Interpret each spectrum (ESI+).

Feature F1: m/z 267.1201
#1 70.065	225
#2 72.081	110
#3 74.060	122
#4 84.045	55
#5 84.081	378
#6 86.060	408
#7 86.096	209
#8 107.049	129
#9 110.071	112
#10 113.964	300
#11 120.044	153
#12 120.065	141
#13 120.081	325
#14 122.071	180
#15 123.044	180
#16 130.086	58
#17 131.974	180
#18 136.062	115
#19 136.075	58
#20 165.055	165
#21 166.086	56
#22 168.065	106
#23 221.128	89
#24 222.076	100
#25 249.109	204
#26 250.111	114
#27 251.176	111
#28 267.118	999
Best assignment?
Mass differences fit H2O to 249.109. Small ions: 120.081 C8H10N+, 120.065 C4H10NO3+, 86.096 C5H12N+, 86.060 C4H8NO+, 84.081 C5H10N+, 84.045 C4H6NO+, 74.060 C3H8NO+, 72.081 C4H10N+, 70.065 C4H8N+. Often a marker: 120.081 (phenylalanine immonium), 86.096 (leucine or isoleucine immonium), 84.081 (lysine or pipecolate immonium); isomers are possible. It comes off at 81 s.

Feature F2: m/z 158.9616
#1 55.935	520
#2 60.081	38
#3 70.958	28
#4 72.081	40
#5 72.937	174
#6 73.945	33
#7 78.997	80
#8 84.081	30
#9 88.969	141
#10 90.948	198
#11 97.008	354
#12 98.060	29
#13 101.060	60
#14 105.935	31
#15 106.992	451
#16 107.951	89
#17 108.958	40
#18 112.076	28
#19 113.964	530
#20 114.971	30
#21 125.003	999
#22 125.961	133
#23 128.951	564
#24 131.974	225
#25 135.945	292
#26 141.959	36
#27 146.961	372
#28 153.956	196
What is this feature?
Reads as inorganic or metal-containing ion. Estimated probability 0.80. It comes off at 82 s.

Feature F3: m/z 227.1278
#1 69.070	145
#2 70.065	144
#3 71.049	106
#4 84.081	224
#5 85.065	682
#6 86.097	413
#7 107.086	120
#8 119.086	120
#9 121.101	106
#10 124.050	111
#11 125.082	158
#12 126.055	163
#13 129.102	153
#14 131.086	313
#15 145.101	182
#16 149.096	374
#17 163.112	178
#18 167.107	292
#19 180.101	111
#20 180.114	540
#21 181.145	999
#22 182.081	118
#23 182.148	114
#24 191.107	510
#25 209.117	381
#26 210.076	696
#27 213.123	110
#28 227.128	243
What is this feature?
Mass differences fit H2O to 209.117, 2 H2O to 191.107, C2H4O2 to 167.107, CH2O2 + H2O to 163.112. Small ions: 119.086 C9H11+, 107.086 C8H11+, 86.097 C5H12N+, 84.081 C5H10N+, 70.065 C4H8N+, 69.070 C5H9+. Often a marker: 86.097 (leucine or isoleucine immonium), 84.081 (lysine or pipecolate immonium); isomers are possible. It comes off at 82 s.

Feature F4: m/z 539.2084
#1 60.045	21
#2 69.034	27
#3 70.066	122 "C4H8N+"
#4 72.081	30
#5 84.044	28
#6 84.081	59 "C5H10N+"
#7 91.926	38
#8 98.060	28
#9 116.070	29
#10 126.055	135 "C6H8NO2+"
#11 128.071	24
#12 128.167	24
#13 130.050	28
#14 138.055	999 "C7H8NO2+"
#15 139.059	62
#16 168.066	488 "C8H10NO3+"
#17 318.118	119 "C13H20NO8+"
#18 327.691	26
#19 340.116	27
What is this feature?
Likely formula C21H34N2O14 ([M+H]+, ion C21H35N2O14+). Class: Organooxygen compounds. Estimated probability 0.78. It comes off at 82 s.

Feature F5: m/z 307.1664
#1 70.065	226 "C4H8N+"
#2 72.081	114 "C4H10N+"
#3 81.034	38
#4 84.045	51 "C4H6NO+"
#5 84.081	532 "C5H10N+"
#6 86.097	317 "C5H12N+"
#7 95.049	33
#8 102.091	999 "C5H12NO+"
#9 103.095	43
#10 107.049	35
#11 107.085	32
#12 110.071	41
#13 114.055	34
#14 114.091	180 "C6H12NO+"
#15 116.071	114 "C5H10NO2+"
#16 120.081	119 "C8H10N+"
#17 121.065	43 "C8H9O+"
#18 123.080	48 "C8H11O+"
#19 126.091	45 "C7H12NO+"
#20 129.102	42 "C6H13N2O+"
#21 130.086	151 "C6H12NO2+"
#22 136.112	125 "C9H14N+"
#23 137.107	42 "C8H13N2+"
#24 188.070	48 "C11H10NO2+"
#25 229.098	36
#26 262.073	107
#27 289.118	104
#28 307.165	444 "precursor"
Annotation?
Tentative composition C16H23N2O4+. The call may need more than this one scan. Estimated probability 0.72. It comes off at 83 s.

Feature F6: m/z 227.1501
#1 69.070	62 "C5H9+"
#2 70.065	77 "C4H8N+"
#3 71.050	63 "C4H7O+"
#4 84.081	139 "C5H10N+"
#5 85.065	390 "C5H9O+"
#6 86.097	234 "C5H12N+"
#7 107.086	60 "C8H11+"
#8 112.074	66
#9 119.086	71
#10 121.101	64
#11 124.051	80 "C5H6N3O+"
#12 125.082	146 "C5H9N4+"
#13 126.055	157 "C6H8NO2+"
#14 131.086	182
#15 145.101	68
#16 149.096	221
#17 163.112	88 "C9H13N3+•"
#18 167.107	161
#19 180.114	310 "C9H14N3O+ (loss of CH5NO)"
#20 181.145	839 "C9H17N4+ (loss of CH2O2)"
#21 182.081	97
#22 182.148	86
#23 191.106	215 "C10H13N3O+•"
#24 209.117	182 "C10H15N3O2+•"
#25 210.076	550
#26 210.113	77
#27 211.080	76
#28 227.150	999 "precursor"
Best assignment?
Tentative composition C10H19N4O2+. Estimated probability 0.54. It comes off at 83 s.

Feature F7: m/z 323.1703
#1 60.056	213
#2 70.065	296 "C4H8N+"
#3 72.081	177 "C4H10N+"
#4 74.060	269 "C3H8NO+"
#5 84.045	203 "C4H6NO+"
#6 84.081	601 "C5H10N+"
#7 86.096	290 "C5H12N+"
#8 95.049	54 "C6H7O+"
#9 110.072	51 "C5H8N3+"
#10 114.066	64 "C4H8N3O+"
#11 116.071	160 "C5H10NO2+"
#12 120.081	366 "C8H10N+"
#13 127.087	59 "C6H11N2O+"
#14 129.102	101 "C6H13N2O+"
#15 130.086	182 "C6H12NO2+"
#16 131.082	160 "C5H11N2O2+"
#17 136.048	59
#18 142.050	155 "C6H8NO3+"
#19 144.081	51 "C10H10N+"
#20 159.077	168 "C6H11N2O3+"
#21 166.086	251 "C9H12NO2+"
#22 223.108	148 "C11H15N2O3+"
#23 225.120	106
#24 260.103	362 "C13H14N3O3+ (loss of C2H9NO)"
#25 278.114	999 "C13H16N3O4+ (loss of C2H7N)"
#26 278.145	58
#27 278.223	53
#28 279.117	170
What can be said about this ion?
Tentative composition C15H23N4O4+. The call may need more than this one scan. Estimated probability 0.54. It comes off at 84 s.

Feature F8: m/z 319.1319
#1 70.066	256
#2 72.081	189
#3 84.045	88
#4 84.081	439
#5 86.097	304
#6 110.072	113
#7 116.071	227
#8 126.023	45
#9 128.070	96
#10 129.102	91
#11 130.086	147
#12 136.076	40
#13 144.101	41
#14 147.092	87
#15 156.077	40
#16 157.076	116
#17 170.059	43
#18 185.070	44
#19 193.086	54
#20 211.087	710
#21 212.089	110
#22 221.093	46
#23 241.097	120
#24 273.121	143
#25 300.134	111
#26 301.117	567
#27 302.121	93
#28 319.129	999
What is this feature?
Small ions: 157.076 C10H9N2+, 147.092 C9H11N2+, 136.076 C8H10NO+, 116.071 C5H10NO2+, 86.097 C5H12N+, 84.081 C5H10N+, 84.045 C4H6NO+, 72.081 C4H10N+, 70.066 C4H8N+. Often a marker: 86.097 (leucine or isoleucine immonium), 84.081 (lysine or pipecolate immonium), 70.066 (proline immonium); isomers are possible. It comes off at 84 s.

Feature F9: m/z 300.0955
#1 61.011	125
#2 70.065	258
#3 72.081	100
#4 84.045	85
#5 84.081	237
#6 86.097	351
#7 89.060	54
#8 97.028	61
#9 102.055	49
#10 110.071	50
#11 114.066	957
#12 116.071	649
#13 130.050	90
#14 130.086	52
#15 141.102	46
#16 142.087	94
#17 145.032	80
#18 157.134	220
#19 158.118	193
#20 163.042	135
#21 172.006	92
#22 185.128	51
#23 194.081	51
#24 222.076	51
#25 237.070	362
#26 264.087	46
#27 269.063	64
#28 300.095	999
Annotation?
Small ions: 130.050 C5H8NO3+, 116.071 C5H10NO2+, 102.055 C4H8NO2+, 89.060 C4H9O2+, 86.097 C5H12N+, 84.081 C5H10N+, 84.045 C4H6NO+, 72.081 C4H10N+, 70.065 C4H8N+. Often a marker: 86.097 (leucine or isoleucine immonium), 84.081 (lysine or pipecolate immonium), 70.065 (proline immonium); isomers are possible. It comes off at 84 s.

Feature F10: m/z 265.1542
#1 58.066	36
#2 69.070	14
#3 70.065	64 "C4H8N+"
#4 72.081	49 "C4H10N+"
#5 84.045	13
#6 84.081	56 "C5H10N+"
#7 86.060	18
#8 86.097	43 "C5H12N+"
#9 113.108	27
#10 118.087	29
#11 120.081	999 "C8H10N+"
#12 121.084	90
#13 122.071	303
#14 123.075	20
#15 128.071	24
#16 129.102	19
#17 130.087	12
#18 144.048	73
#19 164.071	33
#20 176.070	25
#21 219.114	59 "C12H15N2O2+ (loss of C2H6O)"
#22 219.149	30
#23 265.158	119 "precursor"
Which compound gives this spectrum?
Likely Phenylalanylvaline, CC(C)C(NC(=O)C(N)Cc1ccccc1)C(=O)O or a close isomer (C14H20N2O3, [M+H]+). Estimated probability 0.88. It comes off at 85 s.
Possible structures for C14H20N2O3 [M+H]+ (probability): Phenylalanylvaline, CC(C)C(NC(=O)C(N)Cc1ccccc1)C(=O)O, p=88%; other, p=12%

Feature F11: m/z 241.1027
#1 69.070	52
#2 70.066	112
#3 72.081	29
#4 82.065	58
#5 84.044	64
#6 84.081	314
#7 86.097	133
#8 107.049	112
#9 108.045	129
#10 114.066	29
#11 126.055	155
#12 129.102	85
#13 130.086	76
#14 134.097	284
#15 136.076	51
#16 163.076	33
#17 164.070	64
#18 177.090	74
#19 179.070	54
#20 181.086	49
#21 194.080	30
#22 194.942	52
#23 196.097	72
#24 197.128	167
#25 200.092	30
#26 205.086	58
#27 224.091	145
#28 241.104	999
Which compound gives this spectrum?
Small ions: 86.097 C5H12N+, 72.081 C4H10N+, 70.066 C4H8N+, 69.070 C5H9+. Often a marker: 86.097 (leucine or isoleucine immonium), 70.066 (proline immonium); isomers are possible. It comes off at 85 s.

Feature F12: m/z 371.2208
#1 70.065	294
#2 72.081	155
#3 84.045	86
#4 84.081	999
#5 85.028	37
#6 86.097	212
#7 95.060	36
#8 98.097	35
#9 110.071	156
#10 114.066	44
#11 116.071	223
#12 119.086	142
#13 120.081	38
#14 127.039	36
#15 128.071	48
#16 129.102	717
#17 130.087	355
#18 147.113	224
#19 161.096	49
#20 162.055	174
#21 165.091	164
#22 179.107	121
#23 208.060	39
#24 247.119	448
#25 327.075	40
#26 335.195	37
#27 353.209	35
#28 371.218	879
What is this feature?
Small ions: 119.086 C9H11+, 116.071 C5H10NO2+, 86.097 C5H12N+, 84.081 C5H10N+, 84.045 C4H6NO+, 72.081 C4H10N+, 70.065 C4H8N+. Often a marker: 86.097 (leucine or isoleucine immonium), 84.081 (lysine or pipecolate immonium), 70.065 (proline immonium); isomers are possible. It comes off at 85 s.

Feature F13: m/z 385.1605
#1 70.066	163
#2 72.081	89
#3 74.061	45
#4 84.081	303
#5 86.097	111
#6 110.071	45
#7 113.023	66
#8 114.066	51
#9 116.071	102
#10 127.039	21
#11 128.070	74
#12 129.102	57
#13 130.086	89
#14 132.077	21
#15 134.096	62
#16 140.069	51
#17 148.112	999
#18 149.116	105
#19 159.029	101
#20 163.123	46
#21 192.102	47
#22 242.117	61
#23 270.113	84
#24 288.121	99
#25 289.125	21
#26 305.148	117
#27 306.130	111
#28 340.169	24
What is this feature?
Formula candidates: C17H25N2O8+ 0.25. Small ions: 148.112 C10H14N+, 134.096 C9H12N+, 116.071 C5H10NO2+, 113.023 C5H5O3+, 86.097 C5H12N+, 84.081 C5H10N+, 72.081 C4H10N+, 70.066 C4H8N+. Often a marker: 84.081 (lysine or pipecolate immonium), 70.066 (proline immonium); isomers are possible. It comes off at 86 s.

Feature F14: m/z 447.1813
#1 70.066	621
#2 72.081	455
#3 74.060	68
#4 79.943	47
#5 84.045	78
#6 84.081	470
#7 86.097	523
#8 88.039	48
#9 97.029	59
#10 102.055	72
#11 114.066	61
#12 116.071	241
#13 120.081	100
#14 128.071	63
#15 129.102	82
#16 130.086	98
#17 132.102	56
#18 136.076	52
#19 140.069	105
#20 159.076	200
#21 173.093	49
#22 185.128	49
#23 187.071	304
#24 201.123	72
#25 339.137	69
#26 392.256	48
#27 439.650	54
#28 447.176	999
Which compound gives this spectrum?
Formula candidates: C15H31N2O13+ 0.30. Small ions: 120.081 C8H10N+, 116.071 C5H10NO2+, 102.055 C4H8NO2+, 88.039 C3H6NO2+, 86.097 C5H12N+, 84.081 C5H10N+, 84.045 C4H6NO+, 74.060 C3H8NO+, 72.081 C4H10N+, 70.066 C4H8N+. Often a marker: 120.081 (phenylalanine immonium), 86.097 (leucine or isoleucine immonium), 84.081 (lysine or pipecolate immonium); isomers are possible. It comes off at 87 s.

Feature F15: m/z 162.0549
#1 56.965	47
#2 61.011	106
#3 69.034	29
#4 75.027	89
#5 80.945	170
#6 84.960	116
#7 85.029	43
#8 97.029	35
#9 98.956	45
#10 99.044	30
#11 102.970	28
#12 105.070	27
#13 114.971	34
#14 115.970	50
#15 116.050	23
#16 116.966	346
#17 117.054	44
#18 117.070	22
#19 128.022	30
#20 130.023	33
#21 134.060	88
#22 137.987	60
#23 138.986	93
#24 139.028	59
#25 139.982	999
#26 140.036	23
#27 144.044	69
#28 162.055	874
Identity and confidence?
Ion formula C9H8NO2+; adduct and structure open. This scan alone may not settle the call. Much of the strong signal is not assigned to this ion. It comes off at 87 s.

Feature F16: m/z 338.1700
#1 70.065	656 "C4H8N+"
#2 72.081	369 "C4H10N+"
#3 74.060	230 "C3H8NO+"
#4 84.081	999 "C5H10N+"
#5 86.097	600 "C5H12N+"
#6 100.076	282 "C5H10NO+"
#7 110.071	247 "C5H8N3+"
#8 116.071	380 "C5H10NO2+"
#9 120.081	390 "C8H10N+"
#10 122.060	216 "C7H8NO+"
#11 127.039	224 "C6H7O3+"
#12 129.102	268 "C6H13N2O+"
#13 130.086	237 "C6H12NO2+"
#14 136.076	247 "C8H10NO+"
#15 145.097	334
#16 146.060	247 "C9H8NO+"
#17 148.112	252 "C10H14N+"
#18 150.055	538 "C8H8NO2+"
#19 154.087	458 "C8H12NO2+"
#20 164.070	340 "C9H10NO2+"
#21 166.087	242 "C9H12NO2+"
#22 180.077	276 "C8H10N3O2+"
#23 182.081	216 "C9H12NO3+"
#24 303.086	189
#25 303.134	182 "C16H19N2O4+ (loss of H2O + NH3)"
#26 320.113	258
#27 321.145	252 "C16H21N2O5+ (loss of NH3)"
#28 338.168	485 "precursor"
What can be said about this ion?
Likely formula C16H23N3O5 ([M+H]+, ion C16H24N3O5+). This scan alone may not settle the call. Estimated probability 0.92. It comes off at 87 s.
Possible structures for C16H23N3O5 [M+H]+ (probability): Thr-Ala-Phe, CC(NC(=O)C(N)C(C)O)C(=O)NC(Cc1ccccc1)C(=O)O, p=16%; Ala-Thr-Phe, CC(N)C(=O)NC(C(=O)NC(Cc1ccccc1)C(=O)O)C(C)O, p=10%; other, p=74%

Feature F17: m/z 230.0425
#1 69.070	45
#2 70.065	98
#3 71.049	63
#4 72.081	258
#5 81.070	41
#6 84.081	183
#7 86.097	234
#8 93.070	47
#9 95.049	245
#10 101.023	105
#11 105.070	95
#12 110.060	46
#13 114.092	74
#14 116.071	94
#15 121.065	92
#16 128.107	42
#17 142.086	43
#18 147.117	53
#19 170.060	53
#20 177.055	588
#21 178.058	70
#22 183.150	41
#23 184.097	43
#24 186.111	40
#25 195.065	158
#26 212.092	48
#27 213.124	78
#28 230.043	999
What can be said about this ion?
Ion formula C10H9NNaO4+; adduct and structure open. Another ion of the same compound would help confirm this. It comes off at 88 s.

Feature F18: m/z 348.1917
#1 60.056	62
#2 70.066	154 "C4H8N+"
#3 72.081	127 "C4H10N+"
#4 74.060	30 "C3H8NO+"
#5 84.045	70 "C4H6NO+"
#6 84.081	403 "C5H10N+"
#7 86.097	309 "C5H12N+"
#8 110.071	31 "C5H8N3+"
#9 114.066	51 "C4H8N3O+"
#10 116.071	98 "C5H10NO2+"
#11 120.081	97 "C8H10N+"
#12 128.071	68 "C6H10NO2+"
#13 129.102	106 "C6H13N2O+"
#14 130.086	115 "C6H12NO2+"
#15 146.096	50 "C10H12N+"
#16 157.098	75 "C7H13N2O2+"
#17 173.129	145 "C8H17N2O2+"
#18 187.144	59 "C9H19N2O2+"
#19 192.102	30 "C11H14NO2+"
#20 201.122	93 "C9H17N2O3+"
#21 216.088	127 "C12H12N2O2+•"
#22 269.101	130
#23 285.159	125 "C17H21N2O2+ (loss of CH5NO2)"
#24 303.170	345 "C17H23N2O3+ (loss of CH3NO)"
#25 304.172	58
#26 307.983	44
#27 331.129	64
#28 348.192	999 "precursor"
Annotation?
Tentative composition C18H26N3O4+. Another ion of the same compound would help confirm this. Estimated probability 0.83. It comes off at 88 s.

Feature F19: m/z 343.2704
#1 70.066	322 "C4H8N+"
#2 72.045	26 "C3H6NO+"
#3 72.081	170 "C4H10N+"
#4 84.081	104 "C5H10N+"
#5 86.097	235 "C5H12N+"
#6 100.076	580 "C5H10NO+"
#7 101.079	31
#8 110.071	60 "C5H8N3+"
#9 114.066	68 "C4H8N3O+"
#10 114.091	128 "C6H12NO+"
#11 116.071	88 "C5H10NO2+"
#12 117.103	37 "C5H13N2O+"
#13 128.107	374 "C7H14NO+"
#14 130.087	24 "C6H12NO2+"
#15 171.149	203 "C9H19N2O+"
#16 185.092	143 "C8H13N2O3+"
#17 188.176	319 "C9H22N3O+"
#18 189.179	37
#19 198.160	49 "C10H20N3O+"
#20 200.139	50 "C9H18N3O2+"
#21 213.087	59
#22 213.160	196 "C11H21N2O2+"
#23 214.162	24
#24 229.156	37 "C11H21N2O3+"
#25 296.102	23
#26 320.007	30
#27 325.259	25 "C17H33N4O2+ (loss of H2O)"
#28 343.271	999 "precursor"
What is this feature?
Likely formula C17H34N4O3 ([M+H]+, ion C17H35N4O3+). Estimated probability 0.78. It comes off at 88 s.

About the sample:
Sample origin: Mus musculus
Mass spectrometer: Q Exactive
Preparation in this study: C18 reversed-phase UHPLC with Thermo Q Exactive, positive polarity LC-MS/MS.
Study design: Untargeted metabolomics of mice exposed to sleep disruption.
Treatment: sleep disruption (group not specified)
Strain: C57BL/6N
Method: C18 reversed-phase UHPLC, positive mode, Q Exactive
Study: ONR MouseStudy
MassIVE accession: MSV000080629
